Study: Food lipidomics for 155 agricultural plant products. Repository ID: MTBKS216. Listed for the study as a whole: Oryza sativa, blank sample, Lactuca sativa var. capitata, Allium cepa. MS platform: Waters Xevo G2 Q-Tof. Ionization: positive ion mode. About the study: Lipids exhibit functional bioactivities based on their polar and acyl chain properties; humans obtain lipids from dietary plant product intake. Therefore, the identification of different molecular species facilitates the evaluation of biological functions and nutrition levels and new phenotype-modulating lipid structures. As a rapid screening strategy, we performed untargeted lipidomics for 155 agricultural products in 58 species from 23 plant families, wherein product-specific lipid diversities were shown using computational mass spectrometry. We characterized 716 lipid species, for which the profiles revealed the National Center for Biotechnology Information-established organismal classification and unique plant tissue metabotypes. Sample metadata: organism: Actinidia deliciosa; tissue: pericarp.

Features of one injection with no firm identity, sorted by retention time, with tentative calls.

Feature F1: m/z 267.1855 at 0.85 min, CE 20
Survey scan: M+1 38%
140.055	17
166.067	100	C12H8N+
167.074	43
182.082	41
183.092	81	C12H11N2+ loss of C6H12
183.126	49
184.099	67
185.108	15	C12H13N2+ loss of C6H10
194.094	14	C14H12N+ loss of C4H11N
211.127	55
Assignment: Likely formula C18H22N2 ([M+H]+, ion C18H23N2+).

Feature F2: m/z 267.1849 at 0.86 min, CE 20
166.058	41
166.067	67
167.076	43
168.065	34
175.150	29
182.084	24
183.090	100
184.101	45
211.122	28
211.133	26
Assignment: Ion formula C18H23N2+; adduct and structure open. This scan alone may not settle the call. Much of the strong signal is not assigned to this ion.

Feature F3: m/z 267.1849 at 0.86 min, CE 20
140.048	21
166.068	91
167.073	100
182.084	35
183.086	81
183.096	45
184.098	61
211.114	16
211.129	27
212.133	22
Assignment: Ion formula C18H23N2+; adduct and structure open. This scan alone may not settle the call. Much of the strong signal is not assigned to this ion.

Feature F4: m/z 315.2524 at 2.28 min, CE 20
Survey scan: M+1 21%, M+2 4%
107.090	21
111.117	31	C8H15+
121.101	100	C9H13+
122.103	41
131.087	7	C10H11+
139.113	91	C9H15O+
140.111	9
140.117	8
149.094	15	C10H13O+
169.121	10	C10H17O2+
Assignment: [M+H]+ of C18H34O4; best candidate, uncertain: Dibutyl sebacate, CCCCOC(=O)CCCCCCCCC(=O)OCCCC. Class: Fatty Acyls.
Ranked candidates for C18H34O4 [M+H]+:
- 0.61 Dibutyl sebacate, CCCCOC(=O)CCCCCCCCC(=O)OCCCC
- 0.06 bis(2-methylpropyl) decanedioate, CC(C)COC(=O)CCCCCCCCC(=O)OCC(C)C
- 0.33 none of these

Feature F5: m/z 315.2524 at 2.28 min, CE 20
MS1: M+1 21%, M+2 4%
107.078	82
107.090	31
121.102	100	C9H13+
122.110	27
139.110	90	C9H15O+
140.113	13
141.077	13
149.092	11
185.116	85	C10H17O3+
186.125	21
Assignment: Tentatively Dibutyl sebacate, CCCCOC(=O)CCCCCCCCC(=O)OCCCC or a related isomer (C18H34O4, [M+H]+). Class: Fatty Acyls.
Ranked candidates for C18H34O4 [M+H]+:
- 0.33 Dibutyl sebacate, CCCCOC(=O)CCCCCCCCC(=O)OCCCC
- 0.67 none of these

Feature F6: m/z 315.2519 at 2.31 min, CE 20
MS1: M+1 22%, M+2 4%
119.074	51
121.090	15
121.103	89	C9H13+
122.104	19
139.111	100	C9H15O+
149.099	9
167.111	9
185.097	15
185.116	24	C10H17O3+
288.095	9
Assignment: Tentatively Dibutyl sebacate, CCCCOC(=O)CCCCCCCCC(=O)OCCCC or a related isomer (C18H34O4, [M+H]+). Class: Fatty Acyls.
Ranked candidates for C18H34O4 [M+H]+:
- 0.33 Dibutyl sebacate, CCCCOC(=O)CCCCCCCCC(=O)OCCCC
- 0.04 10-octoxy-10-oxodecanoic acid, CCCCCCCCOC(=O)CCCCCCCCC(=O)O
- 0.63 none of these

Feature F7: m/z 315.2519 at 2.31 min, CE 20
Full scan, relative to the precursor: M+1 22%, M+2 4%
107.085	13	C8H11+
111.074	9
120.085	7
121.100	96	C9H13+
139.112	100	C9H15O+
140.114	19
149.100	7
167.108	12	C10H15O2+
185.119	57	C10H17O3+
186.119	13
Assignment: Tentatively Dibutyl sebacate, CCCCOC(=O)CCCCCCCCC(=O)OCCCC or a related isomer (C18H34O4, [M+H]+). Class: Fatty Acyls.
Ranked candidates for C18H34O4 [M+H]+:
- 0.35 Dibutyl sebacate, CCCCOC(=O)CCCCCCCCC(=O)OCCCC
- 0.08 bis(2-methylpropyl) decanedioate, CC(C)COC(=O)CCCCCCCCC(=O)OCC(C)C
- 0.03 10-octoxy-10-oxodecanoic acid, CCCCCCCCOC(=O)CCCCCCCCC(=O)O
- 0.54 none of these

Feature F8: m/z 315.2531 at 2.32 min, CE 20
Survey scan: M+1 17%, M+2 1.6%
107.086	19	C8H11+
115.111	34	C7H15O+
121.102	100	C9H13+
122.106	18
123.081	14	C8H11O+
129.075	19
139.111	83	C9H15O+
140.116	29
149.098	16
185.117	55	C10H17O3+
Assignment: Likely formula C18H34O4 ([M+H]+, ion C18H35O4+). Class: Fatty Acyls.
Ranked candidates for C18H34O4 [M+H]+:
- 0.33 Dibutyl sebacate, CCCCOC(=O)CCCCCCCCC(=O)OCCCC
- 0.04 10-octoxy-10-oxodecanoic acid, CCCCCCCCOC(=O)CCCCCCCCC(=O)O
- 0.63 none of these

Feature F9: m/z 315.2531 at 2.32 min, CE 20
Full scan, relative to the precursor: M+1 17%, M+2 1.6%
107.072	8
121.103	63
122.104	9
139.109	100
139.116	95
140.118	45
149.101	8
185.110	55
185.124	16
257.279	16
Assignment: Ion formula C18H35O4+; adduct and structure open. This scan alone may not settle the call. Much of the strong signal is not assigned to this ion.

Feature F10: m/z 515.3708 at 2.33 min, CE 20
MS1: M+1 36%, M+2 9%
123.082	16
133.098	11
135.113	26
187.149	23	C14H19+
189.167	29
201.163	55	C15H21+
287.184	14	C15H27O5+
373.275	14	C24H37O3+
469.363	100	C31H49O3+ loss of CH2O2
470.377	52
Assignment: Ion formula probably C32H51O5+.
Ranked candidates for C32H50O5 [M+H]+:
- 0.07 CC(=O)OC1CCC2(C)C(CCC3(C)C2CC=C2C4C(C(=O)O)(CCC(C)C4(C)O)CCC23C)C1(C)C
- 0.04 CC1(C)CCC2(C(=O)O)CCC3(CO)C(=CCC4C5(C)CCC6(OCCO6)C(C)(C)C5CCC43C)C2C1
- 0.89 none of these

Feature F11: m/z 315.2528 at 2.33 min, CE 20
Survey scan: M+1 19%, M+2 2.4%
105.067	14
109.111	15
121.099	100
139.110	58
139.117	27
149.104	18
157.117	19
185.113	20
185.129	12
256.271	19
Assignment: Ion formula C18H35O4+; adduct and structure open. Much of the strong signal is not assigned to this ion.

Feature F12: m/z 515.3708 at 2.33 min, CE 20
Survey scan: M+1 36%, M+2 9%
133.103	13	C10H13+
135.116	12	C10H15+
161.132	12	C12H17+
175.149	12	C13H19+
189.167	32
201.165	29	C15H21+
205.156	25
399.288	10	C26H39O3+
469.364	100	C31H49O3+ loss of CH2O2
470.366	16
Assignment: Ion formula probably C32H51O5+.

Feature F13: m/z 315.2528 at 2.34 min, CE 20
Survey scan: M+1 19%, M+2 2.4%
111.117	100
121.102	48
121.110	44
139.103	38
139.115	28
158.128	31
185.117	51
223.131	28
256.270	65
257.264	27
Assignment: Ion formula probably C18H35O4+. Much of the strong signal is not assigned to this ion.

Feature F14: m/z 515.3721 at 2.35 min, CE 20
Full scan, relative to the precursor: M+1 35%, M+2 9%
119.086	15	C9H11+
135.115	17	C10H15+
145.103	20
189.164	28	C14H21+
201.170	23
203.178	13	C15H23+
205.162	16
255.208	16	C19H27+
469.371	100	C31H49O3+ loss of CH2O2
470.369	32
Assignment: Ion formula probably C32H51O5+.
Ranked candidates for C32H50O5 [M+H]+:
- 0.14 CC(=O)OC1CC2(C)C(CCC3(C)C2CC=C2C4C(C)C(C)CCC4(C(=O)O)CCC23C)C(C)(C)C1O
- 0.08 3-O-Acetylcorosolic acid, CC(=O)OC1C(O)CC2(C)C(CCC3(C)C2CC=C2C4C(C)C(C)CCC4(C(=O)O)CCC23C)C1(C)C
- 0.03 CC(=O)OC1(O)CCC2(C)C(CCC3(C)C2CC=C2C4C(C)C(C)CCC4(C(=O)O)CCC23C)C1(C)C
- 0.75 none of these

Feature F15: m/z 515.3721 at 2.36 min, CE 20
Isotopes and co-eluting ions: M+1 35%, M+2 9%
107.080	24
161.130	11
187.148	16	C14H19+
189.163	23	C14H21+
189.171	15
201.169	12
255.215	15
437.335	14
469.367	100	C31H49O3+ loss of CH2O2
470.376	33
Assignment: Ion formula probably C32H51O5+.

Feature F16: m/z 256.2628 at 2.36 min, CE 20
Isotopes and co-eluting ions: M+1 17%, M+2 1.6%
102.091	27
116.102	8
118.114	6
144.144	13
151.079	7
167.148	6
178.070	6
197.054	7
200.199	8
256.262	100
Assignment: Ion formula probably C16H34NO+. This scan alone may not settle the call.

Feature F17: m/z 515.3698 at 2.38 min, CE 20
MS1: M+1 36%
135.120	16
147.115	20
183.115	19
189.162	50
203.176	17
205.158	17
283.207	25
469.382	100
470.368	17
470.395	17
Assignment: Ion formula C32H51O5+; adduct and structure open. This scan alone may not settle the call. Much of the strong signal is not assigned to this ion.

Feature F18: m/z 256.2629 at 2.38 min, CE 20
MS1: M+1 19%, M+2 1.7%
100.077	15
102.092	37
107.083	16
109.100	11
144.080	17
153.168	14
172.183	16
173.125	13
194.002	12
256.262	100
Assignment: Ion formula probably C16H34NO+. This scan alone may not settle the call.

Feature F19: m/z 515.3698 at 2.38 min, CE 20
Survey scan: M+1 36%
135.113	18
147.120	16
189.161	31
201.164	18	C15H21+
201.175	35
301.219	18	C20H29O2+
345.189	25
469.369	100	C31H49O3+ loss of CH2O2
470.371	24
471.388	20	C31H51O3+ loss of CO2
Assignment: Ion formula probably C32H51O5+.

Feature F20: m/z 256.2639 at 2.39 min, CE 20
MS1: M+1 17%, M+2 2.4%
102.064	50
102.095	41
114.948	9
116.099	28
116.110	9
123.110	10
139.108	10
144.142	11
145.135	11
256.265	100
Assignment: Ion formula probably C16H34NO+. This scan alone may not settle the call. Much of the strong signal is not assigned to this ion.

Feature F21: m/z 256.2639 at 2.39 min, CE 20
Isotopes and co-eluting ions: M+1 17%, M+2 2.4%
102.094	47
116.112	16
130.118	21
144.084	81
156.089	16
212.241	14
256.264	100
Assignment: Ion formula C16H34NO+; adduct and structure open. This scan alone may not settle the call. Much of the strong signal is not assigned to this ion.

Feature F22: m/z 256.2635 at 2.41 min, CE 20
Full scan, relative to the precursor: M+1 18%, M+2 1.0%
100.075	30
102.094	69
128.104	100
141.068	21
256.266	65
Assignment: Ion formula C16H34NO+; adduct and structure open. This scan alone may not settle the call. Much of the strong signal is not assigned to this ion.

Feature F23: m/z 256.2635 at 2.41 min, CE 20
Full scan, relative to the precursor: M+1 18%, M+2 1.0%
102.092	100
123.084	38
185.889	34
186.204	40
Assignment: Ion formula probably C16H34NO+. Much of the strong signal is not assigned to this ion.

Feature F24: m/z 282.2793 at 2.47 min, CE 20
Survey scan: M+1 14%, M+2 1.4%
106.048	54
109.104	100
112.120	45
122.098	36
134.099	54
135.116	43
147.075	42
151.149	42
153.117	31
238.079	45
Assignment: Ion formula C18H36NO+; adduct and structure open. This scan alone may not settle the call. Much of the strong signal is not assigned to this ion.

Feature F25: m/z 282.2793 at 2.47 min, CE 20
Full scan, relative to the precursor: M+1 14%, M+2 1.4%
100.071	100
107.085	83	C8H11+
121.104	31
129.112	44
135.117	27	C10H15+
136.125	28
137.138	33
142.122	59	C8H16NO+
177.170	30
181.196	25	C13H25+
Assignment: Ion formula C18H36NO+; adduct and structure open. This scan alone may not settle the call.

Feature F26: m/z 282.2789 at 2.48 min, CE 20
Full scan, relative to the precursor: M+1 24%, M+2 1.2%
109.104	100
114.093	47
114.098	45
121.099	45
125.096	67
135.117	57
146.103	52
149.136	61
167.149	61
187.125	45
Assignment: Ion formula C18H36NO+; adduct and structure open. This scan alone may not settle the call. Much of the strong signal is not assigned to this ion.

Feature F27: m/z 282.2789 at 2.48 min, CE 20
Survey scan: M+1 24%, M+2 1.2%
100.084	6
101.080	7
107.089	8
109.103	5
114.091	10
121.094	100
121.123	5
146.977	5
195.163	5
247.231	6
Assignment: Ion formula probably C18H36NO+. This scan alone may not settle the call. Much of the strong signal is not assigned to this ion.

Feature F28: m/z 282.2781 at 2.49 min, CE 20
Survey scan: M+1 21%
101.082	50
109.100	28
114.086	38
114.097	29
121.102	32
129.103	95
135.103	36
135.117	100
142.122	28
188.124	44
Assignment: Ion formula C18H36NO+; adduct and structure open. This scan alone may not settle the call.

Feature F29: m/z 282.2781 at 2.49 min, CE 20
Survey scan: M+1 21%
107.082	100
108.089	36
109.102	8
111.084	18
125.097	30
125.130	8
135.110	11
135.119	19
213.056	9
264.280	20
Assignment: Ion formula probably C18H36NO+. Much of the strong signal is not assigned to this ion.

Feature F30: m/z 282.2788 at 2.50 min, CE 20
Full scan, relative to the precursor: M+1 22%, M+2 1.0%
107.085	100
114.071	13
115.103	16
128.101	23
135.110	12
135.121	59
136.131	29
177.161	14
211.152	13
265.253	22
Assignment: Ion formula probably C18H36NO+. Much of the strong signal is not assigned to this ion.

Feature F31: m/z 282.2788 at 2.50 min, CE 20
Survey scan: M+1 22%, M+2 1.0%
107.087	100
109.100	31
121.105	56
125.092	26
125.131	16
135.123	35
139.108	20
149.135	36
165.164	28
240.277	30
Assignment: Ion formula probably C18H36NO+. Much of the strong signal is not assigned to this ion.

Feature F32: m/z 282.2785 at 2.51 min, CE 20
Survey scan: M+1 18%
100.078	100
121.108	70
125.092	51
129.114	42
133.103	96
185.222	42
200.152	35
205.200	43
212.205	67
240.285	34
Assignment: Ion formula probably C18H36NO+. This scan alone may not settle the call. Much of the strong signal is not assigned to this ion.

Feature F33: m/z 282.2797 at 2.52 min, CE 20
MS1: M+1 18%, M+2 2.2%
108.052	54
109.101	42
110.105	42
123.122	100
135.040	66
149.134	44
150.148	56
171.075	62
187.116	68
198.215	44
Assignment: Ion formula probably C18H36NO+. This scan alone may not settle the call. Much of the strong signal is not assigned to this ion.

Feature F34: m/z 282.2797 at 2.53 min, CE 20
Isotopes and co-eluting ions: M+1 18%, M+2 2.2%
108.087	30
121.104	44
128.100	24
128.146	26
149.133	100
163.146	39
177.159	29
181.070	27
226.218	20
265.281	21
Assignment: Ion formula C18H36NO+; adduct and structure open. This scan alone may not settle the call. Much of the strong signal is not assigned to this ion.
